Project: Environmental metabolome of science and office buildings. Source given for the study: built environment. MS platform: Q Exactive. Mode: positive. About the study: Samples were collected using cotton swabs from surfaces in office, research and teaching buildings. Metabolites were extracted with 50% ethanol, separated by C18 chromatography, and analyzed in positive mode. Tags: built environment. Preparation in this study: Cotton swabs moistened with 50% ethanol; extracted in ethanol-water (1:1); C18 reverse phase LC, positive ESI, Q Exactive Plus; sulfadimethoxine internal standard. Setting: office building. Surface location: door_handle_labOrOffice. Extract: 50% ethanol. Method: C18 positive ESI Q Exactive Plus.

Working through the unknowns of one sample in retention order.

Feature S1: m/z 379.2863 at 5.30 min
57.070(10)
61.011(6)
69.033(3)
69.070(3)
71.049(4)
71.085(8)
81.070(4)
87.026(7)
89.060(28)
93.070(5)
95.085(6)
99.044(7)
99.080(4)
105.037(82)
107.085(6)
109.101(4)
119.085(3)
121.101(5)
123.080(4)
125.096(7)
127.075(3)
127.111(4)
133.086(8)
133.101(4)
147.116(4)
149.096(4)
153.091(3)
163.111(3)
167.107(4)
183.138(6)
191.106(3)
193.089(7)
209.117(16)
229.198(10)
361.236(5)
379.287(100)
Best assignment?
By mass alone: 147.116 C11H15+, 133.101 C10H13+, 133.086 C6H13O3+, 127.111 C8H15O+, 125.096 C8H13O+, 121.101 C9H13+, 107.085 C8H11+, 99.080 C6H11O+, 99.044 C5H7O2+, 95.085 C7H11+, 93.070 C7H9+, 89.060 C4H9O2+, 81.070 C6H9+, 71.085 C5H11+, 57.070 C4H9+. Candidate ion formulas, none certain: C20H43O4S+, score 0.45. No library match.

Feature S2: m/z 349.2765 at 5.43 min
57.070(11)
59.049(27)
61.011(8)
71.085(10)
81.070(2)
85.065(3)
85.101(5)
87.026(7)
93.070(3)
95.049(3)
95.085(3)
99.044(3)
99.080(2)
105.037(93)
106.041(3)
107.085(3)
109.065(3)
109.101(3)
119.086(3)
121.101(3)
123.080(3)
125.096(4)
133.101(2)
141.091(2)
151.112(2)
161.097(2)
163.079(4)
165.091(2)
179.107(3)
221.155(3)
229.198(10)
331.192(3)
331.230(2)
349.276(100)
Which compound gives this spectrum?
By mass alone: 85.101 C6H13+, 71.085 C5H11+, 59.049 C3H7O+, 57.070 C4H9+. Candidate ion formulas, none certain: C19H41O3S+, score 0.36. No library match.

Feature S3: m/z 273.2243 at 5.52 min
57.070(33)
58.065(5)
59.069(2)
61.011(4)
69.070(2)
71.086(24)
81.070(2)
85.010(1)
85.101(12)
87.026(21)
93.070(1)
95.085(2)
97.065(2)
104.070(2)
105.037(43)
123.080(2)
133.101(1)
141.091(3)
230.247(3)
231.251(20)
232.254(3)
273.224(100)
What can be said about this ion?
Tentative composition C16H33OS+. Confidence 0.61.
Structure candidates for C16H32OS [M+H]+, most likely first: hexadecanethioic S-acid, CCCCCCCCCCCCCCCC(=O)S (6%); O-dodecan-3-yl butanethioate, CCCCCCCCCC(CC)OC(=S)CCC (6%); S-dodecan-3-yl butanethioate, CCCCCCCCCC(CC)SC(=O)CCC (5%); O-dodecan-3-yl 2-methylpropanethioate, CCCCCCCCCC(CC)OC(=S)C(C)C (4%); not listed (79%)
Peaks: 57.070: C4H9+; 61.011: C2H5S+; 71.086: C5H11+; 81.070: C6H9+; 85.101: C6H13+; 87.026: C4H7S+; 97.065: C6H9O+; 105.037: C4H9OS+; 273.224: precursor

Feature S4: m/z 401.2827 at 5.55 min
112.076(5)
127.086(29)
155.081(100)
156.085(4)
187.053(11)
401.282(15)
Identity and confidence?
Candidate ion formulas, none certain: C21H41N2O3S+, score 0.70. Top candidate: [M+H]+ of C21H40N2O3S. Assuming C21H41N2O3S+: assigned ions: 155.081 C7H11N2O2+, 127.086 C6H11N2O+, 112.076 C6H10NO+. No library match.

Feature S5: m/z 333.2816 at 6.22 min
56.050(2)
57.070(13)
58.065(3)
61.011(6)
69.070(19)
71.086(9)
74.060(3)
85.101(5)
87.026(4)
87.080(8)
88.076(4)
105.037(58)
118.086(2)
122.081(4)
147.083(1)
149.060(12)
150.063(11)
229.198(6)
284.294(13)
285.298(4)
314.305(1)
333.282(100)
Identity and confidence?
By mass alone: 122.081 C4H12NO3+, 88.076 C4H10NO+, 87.080 C5H11O+, 85.101 C6H13+, 74.060 C3H8NO+, 71.086 C5H11+, 69.070 C5H9+, 57.070 C4H9+. No confident formula. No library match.
